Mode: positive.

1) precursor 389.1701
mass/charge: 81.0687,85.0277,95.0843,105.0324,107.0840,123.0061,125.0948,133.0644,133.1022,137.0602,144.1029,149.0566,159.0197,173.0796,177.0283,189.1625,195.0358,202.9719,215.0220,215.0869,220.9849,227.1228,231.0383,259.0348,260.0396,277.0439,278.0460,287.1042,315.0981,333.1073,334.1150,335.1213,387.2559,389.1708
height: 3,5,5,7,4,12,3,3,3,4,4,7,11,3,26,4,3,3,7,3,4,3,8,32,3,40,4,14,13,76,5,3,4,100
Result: Likely formula C16H31O7P ([M+Na]+, ion C16H31NaO7P+). Likely class: Organic phosphonic acids and derivatives. Eluted at 346 s.
Peak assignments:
- 123.0061 C4H4NaO3+
- 137.0602 C8H9O2+
- 149.0566 C7H10NaO2+
- 173.0796 C6H14NaO4+
- 177.0283 C4H11NaO4P+
- 220.9849 C4H7NaO7P+
- 231.0383 C7H13NaO5P+
- 259.0348 C8H13NaO6P+
- 277.0439 C8H15NaO7P+
- 315.0981 C12H21NaO6P+ loss of C4H10O
- 333.1073 C12H23NaO7P+ loss of C4H8
- 389.1708 C16H31NaO7P+ (precursor)

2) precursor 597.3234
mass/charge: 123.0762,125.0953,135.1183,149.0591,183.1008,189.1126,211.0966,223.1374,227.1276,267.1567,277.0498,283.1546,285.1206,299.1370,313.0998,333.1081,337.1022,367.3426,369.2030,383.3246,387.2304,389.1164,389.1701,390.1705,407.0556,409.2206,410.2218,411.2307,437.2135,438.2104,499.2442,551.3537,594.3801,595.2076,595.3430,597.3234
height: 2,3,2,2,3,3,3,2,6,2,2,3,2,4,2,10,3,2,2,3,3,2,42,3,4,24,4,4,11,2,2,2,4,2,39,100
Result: The ion is C29H50NaO11+. This scan alone may not settle the call. Eluted at 346 s.

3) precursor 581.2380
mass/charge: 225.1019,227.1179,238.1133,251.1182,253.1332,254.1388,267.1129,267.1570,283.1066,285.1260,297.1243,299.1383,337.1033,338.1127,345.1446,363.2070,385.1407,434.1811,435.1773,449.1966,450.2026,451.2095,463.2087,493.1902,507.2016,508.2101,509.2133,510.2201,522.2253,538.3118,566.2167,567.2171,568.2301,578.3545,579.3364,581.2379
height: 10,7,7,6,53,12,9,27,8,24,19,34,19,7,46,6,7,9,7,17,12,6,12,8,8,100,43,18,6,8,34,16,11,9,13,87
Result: Likely formula C33H32N4O6 ([M+H]+, ion C33H33N4O6+). Likely class: Tetrapyrroles and derivatives. This scan alone may not settle the call. Eluted at 348 s.
Peak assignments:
- 225.1019 C14H13N2O+
- 227.1179 C14H15N2O+
- 251.1182 C16H15N2O+
- 253.1332 C16H17N2O+
- 267.1129 C16H15N2O2+
- 297.1243 C17H17N2O3+
- 338.1127 C18H16N3O4+
- 345.1446 C18H21N2O5+
- 385.1407 C20H21N2O6+
- 493.1902 C29H25N4O4+ loss of C4H8O2
- 507.2016 C30H27N4O4+ loss of C3H6O2
- 508.2101 C32H30NO5+ loss of CH3N3O
- 581.2379 C33H33N4O6+ (precursor)

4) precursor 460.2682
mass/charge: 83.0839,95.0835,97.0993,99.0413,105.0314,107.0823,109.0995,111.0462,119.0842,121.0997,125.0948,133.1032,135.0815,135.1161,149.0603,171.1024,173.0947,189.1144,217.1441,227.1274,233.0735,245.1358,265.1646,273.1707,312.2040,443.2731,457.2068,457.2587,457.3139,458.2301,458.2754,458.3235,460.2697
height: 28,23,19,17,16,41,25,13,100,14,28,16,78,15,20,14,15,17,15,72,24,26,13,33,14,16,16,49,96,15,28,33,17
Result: Tentative composition C26H38NO6+. This scan alone may not settle the call. Eluted at 350 s.

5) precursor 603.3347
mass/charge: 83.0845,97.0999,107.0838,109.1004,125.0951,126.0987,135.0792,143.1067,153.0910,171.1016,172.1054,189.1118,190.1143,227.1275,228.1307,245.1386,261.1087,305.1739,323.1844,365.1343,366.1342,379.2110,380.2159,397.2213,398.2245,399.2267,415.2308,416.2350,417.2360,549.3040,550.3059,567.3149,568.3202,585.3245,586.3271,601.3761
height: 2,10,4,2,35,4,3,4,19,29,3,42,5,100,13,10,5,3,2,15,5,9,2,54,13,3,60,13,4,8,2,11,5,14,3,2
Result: Tentative composition C30H51O12+. Another ion of the same compound would help confirm this. Eluted at 350 s.
Peak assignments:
- 125.0951 C8H13O+
- 143.1067 C8H15O2+
- 153.0910 C9H13O2+
- 171.1016 C9H15O3+
- 189.1118 C9H17O4+
- 227.1275 C12H19O4+
- 245.1386 C12H21O5+
- 379.2110 C21H31O6+
- 397.2213 C21H33O7+
- 415.2308 C21H35O8+
- 549.3040 C30H45O9+ loss of 3 H2O
- 567.3149 C30H47O10+ loss of 2 H2O
- 585.3245 C30H49O11+ loss of H2O

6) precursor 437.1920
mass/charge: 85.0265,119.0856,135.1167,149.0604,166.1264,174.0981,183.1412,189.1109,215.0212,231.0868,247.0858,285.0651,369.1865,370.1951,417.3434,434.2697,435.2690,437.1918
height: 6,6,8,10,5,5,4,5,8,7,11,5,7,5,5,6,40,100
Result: Tentative composition C24H30NaO6+. This scan alone may not settle the call. Eluted at 351 s.

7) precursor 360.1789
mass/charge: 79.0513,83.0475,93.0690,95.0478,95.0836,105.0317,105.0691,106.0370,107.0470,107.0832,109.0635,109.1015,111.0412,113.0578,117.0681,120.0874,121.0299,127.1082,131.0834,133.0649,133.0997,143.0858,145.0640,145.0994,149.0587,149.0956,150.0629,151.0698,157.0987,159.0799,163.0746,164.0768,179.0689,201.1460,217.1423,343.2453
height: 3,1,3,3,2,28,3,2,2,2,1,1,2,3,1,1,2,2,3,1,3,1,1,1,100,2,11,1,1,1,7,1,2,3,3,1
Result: The ion is C20H26NO5+. This scan alone may not settle the call. Eluted at 362 s.
Peak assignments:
- 149.0587 C9H9O2+
- 163.0746 C10H11O2+

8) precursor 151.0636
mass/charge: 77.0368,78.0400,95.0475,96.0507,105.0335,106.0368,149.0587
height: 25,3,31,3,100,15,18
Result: Likely formula C6H6N4O ([M+H]+, ion C6H7N4O+). This scan alone may not settle the call. Eluted at 362 s.

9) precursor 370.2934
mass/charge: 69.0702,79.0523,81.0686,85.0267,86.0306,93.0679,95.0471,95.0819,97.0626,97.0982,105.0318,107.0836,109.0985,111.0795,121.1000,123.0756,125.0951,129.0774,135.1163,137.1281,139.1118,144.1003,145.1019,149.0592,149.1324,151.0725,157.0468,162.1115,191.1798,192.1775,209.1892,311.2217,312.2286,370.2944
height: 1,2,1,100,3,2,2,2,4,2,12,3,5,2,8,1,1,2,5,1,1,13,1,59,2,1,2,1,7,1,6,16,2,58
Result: The ion is C21H40NO4+. This scan alone may not settle the call. Eluted at 362 s.

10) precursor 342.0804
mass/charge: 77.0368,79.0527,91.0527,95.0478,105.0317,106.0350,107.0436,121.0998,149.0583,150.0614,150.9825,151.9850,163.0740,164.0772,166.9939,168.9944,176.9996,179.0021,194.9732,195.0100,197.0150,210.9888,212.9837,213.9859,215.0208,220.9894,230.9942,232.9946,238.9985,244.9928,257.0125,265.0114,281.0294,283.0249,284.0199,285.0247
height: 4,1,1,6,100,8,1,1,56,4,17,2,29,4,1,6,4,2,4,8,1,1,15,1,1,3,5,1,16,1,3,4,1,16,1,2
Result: Reads as calcium adduct ion (CaC17H19N2OCl+). Eluted at 365 s.

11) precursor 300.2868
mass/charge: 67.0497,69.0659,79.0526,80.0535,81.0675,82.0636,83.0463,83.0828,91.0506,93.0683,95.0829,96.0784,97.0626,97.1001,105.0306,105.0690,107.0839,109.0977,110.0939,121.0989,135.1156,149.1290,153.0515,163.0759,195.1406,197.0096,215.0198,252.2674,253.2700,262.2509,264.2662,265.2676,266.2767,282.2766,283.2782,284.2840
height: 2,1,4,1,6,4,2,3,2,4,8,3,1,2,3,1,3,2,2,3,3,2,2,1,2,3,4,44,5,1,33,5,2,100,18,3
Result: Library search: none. No confident formula. Precursor loses H2O to 282.2766, 2 H2O to 264.2662. Eluted at 377 s.

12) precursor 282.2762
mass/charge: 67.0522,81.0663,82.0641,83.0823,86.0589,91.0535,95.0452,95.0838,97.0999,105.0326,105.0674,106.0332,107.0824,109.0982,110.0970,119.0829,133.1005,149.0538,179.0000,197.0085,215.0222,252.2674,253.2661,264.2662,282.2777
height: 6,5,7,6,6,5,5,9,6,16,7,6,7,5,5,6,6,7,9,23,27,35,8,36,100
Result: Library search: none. No confident formula. Precursor loses H2O to 264.2662. Low-mass fragments fit 86.0589 C4H8NO+. Eluted at 377 s.

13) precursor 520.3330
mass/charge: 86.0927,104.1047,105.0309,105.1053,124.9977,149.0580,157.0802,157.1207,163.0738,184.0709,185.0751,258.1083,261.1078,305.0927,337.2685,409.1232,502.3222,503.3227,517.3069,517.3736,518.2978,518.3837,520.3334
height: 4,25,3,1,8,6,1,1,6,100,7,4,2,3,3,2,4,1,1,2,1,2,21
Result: Tentative composition C24H50NNaO7P+. What was isolated is the M+2 isotope of that ion. Eluted at 380 s.

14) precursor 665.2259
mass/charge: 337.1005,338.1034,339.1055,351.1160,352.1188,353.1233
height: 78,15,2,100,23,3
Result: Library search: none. Candidate ion formulas, none certain: C35H37O13+ (score 0.18, explains 100%); C28H41O18+ (score 0.08, explains 100%). Eluted at 383 s.

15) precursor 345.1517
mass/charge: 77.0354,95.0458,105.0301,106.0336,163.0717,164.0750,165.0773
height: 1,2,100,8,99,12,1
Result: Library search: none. Candidate ion formulas, none certain: C15H25N2O5S+ (score 0.09, explains 100%). Eluted at 410 s.

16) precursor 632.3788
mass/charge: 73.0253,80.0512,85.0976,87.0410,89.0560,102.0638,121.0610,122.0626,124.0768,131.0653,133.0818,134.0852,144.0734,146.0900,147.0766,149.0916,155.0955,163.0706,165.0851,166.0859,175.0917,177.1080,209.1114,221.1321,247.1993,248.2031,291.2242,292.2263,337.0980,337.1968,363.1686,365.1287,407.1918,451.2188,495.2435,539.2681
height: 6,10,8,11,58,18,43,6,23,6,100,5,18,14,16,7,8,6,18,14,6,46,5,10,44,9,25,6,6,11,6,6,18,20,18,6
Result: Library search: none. No confident formula. Low-mass fragments fit 149.0916 C5H13N2O3+, 80.0512 C5H6N+. Eluted at 413 s.

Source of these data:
Organism: Homo sapiens
Acquired on: maXis
Preparation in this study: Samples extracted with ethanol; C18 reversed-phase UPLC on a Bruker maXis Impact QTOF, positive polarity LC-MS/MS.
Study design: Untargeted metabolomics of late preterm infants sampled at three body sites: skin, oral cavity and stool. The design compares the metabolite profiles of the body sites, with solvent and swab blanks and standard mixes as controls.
Run details: material: feces; method: C18 RP-UPLC maXis Impact positive mode; clinical group: healthy late preterm infant
